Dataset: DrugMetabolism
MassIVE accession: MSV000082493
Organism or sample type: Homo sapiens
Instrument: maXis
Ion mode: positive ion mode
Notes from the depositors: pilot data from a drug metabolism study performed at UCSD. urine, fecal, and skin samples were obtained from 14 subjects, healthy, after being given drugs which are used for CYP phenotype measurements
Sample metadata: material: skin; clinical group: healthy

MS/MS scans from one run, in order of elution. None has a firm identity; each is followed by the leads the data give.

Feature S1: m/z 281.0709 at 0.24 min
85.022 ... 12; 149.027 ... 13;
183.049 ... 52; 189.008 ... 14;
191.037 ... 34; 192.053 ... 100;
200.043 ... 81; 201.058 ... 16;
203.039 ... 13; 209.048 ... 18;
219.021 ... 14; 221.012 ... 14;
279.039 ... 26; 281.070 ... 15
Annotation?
Probably not a sample metabolite as such: calcium adduct ion, CaC12H17O5+. (p = 0.55)

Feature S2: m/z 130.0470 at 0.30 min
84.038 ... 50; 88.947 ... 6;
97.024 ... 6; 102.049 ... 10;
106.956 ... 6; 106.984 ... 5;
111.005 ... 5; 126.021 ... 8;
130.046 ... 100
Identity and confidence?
The ion is C3H9NNaO3+. A better scan would help confirm this.

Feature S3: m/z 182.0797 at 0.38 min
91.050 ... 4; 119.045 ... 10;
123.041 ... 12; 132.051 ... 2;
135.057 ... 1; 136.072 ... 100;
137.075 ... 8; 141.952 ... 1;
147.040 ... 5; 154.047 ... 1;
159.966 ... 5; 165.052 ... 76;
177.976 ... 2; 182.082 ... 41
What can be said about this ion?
Tentative composition C9H12NO3+. A better scan would help confirm this.

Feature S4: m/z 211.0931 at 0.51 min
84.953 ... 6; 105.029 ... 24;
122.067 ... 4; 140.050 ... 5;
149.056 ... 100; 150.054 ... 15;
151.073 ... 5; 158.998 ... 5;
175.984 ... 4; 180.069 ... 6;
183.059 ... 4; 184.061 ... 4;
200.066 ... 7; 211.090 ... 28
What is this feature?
Tentative composition C9H16NaO4+. A better scan would help confirm this. (p = 0.80).
Peaks: 149.056 C7H10NaO2+ | 151.073 C7H12NaO2+

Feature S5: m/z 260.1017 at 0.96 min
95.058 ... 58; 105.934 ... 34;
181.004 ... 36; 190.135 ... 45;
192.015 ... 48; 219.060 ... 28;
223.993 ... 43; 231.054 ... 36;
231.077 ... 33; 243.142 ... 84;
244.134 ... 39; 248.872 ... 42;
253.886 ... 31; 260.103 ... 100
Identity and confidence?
Tentative composition C13H14N3O3+. A better scan would help confirm this. Some main peaks are unassigned, so the spectrum may be mixed.

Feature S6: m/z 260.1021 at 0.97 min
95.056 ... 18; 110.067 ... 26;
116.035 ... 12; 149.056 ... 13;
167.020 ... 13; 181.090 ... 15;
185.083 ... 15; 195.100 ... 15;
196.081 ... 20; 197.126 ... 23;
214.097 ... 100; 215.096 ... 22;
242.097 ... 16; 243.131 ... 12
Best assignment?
Tentative composition C13H14N3O3+.

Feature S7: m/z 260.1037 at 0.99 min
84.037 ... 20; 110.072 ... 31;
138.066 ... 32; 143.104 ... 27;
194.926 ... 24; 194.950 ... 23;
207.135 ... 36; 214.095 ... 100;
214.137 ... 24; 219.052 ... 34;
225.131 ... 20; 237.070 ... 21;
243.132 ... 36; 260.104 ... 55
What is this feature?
Tentative composition C13H14N3O3+. A better scan would help confirm this. Some main peaks are unassigned, so the spectrum may be mixed.

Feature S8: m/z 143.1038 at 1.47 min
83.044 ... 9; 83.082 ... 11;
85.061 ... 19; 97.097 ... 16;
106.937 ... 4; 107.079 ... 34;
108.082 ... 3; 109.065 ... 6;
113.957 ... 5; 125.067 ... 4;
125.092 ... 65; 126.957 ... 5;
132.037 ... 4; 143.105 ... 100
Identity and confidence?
Tentative composition C6H16NaO2+. Another ion of the same compound would help confirm this.

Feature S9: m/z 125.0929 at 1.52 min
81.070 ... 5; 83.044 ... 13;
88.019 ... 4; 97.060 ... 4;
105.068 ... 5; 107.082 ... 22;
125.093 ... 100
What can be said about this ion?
Tentative composition C6H14NaO+. A better scan would help confirm this.

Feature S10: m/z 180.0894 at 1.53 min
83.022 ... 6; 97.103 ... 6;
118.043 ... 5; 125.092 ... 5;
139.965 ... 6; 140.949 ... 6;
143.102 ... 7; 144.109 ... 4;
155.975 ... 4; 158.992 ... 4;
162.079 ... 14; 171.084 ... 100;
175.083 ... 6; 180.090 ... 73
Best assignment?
Mass differences fit H2O to 162.079. No formula scored well. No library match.

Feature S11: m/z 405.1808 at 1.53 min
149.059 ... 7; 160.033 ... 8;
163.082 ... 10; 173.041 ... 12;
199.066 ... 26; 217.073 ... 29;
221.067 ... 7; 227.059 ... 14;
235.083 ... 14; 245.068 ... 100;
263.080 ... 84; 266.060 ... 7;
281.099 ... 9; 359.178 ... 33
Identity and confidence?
Tentative composition C24H25N2O4+. A better scan would help confirm this. (p = 0.75).
Peaks: 149.059 C9H9O2+ | 217.073 C15H9N2+ | 245.068 C16H9N2O+ | 263.080 C16H11N2O2+

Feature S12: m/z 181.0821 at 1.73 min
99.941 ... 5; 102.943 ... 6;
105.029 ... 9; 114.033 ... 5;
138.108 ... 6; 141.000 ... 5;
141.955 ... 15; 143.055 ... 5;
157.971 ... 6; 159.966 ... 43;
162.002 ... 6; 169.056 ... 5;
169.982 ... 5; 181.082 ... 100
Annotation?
Likely inorganic or metal-containing ion. A better scan would help confirm this. (p = 0.76)

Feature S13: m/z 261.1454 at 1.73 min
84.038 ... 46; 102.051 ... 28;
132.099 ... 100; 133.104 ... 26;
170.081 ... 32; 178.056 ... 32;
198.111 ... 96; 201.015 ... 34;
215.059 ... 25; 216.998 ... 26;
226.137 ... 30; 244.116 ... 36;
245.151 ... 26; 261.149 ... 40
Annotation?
Tentative composition C11H21N2O5+. A better scan would help confirm this.

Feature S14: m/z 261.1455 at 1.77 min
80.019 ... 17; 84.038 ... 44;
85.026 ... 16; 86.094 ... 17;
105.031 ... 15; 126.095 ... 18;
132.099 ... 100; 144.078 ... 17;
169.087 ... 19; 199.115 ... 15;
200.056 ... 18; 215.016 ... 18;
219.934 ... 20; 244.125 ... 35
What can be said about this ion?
The ion is C11H21N2O5+. A better scan would help confirm this.

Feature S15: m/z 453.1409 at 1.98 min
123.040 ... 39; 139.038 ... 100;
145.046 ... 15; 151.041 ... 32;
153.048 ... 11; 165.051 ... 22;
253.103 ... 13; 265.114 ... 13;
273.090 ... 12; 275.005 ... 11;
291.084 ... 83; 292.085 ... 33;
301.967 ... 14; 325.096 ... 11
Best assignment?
Ion C21H25O11+, likely [M+H]+ of C21H24O11; structure open.
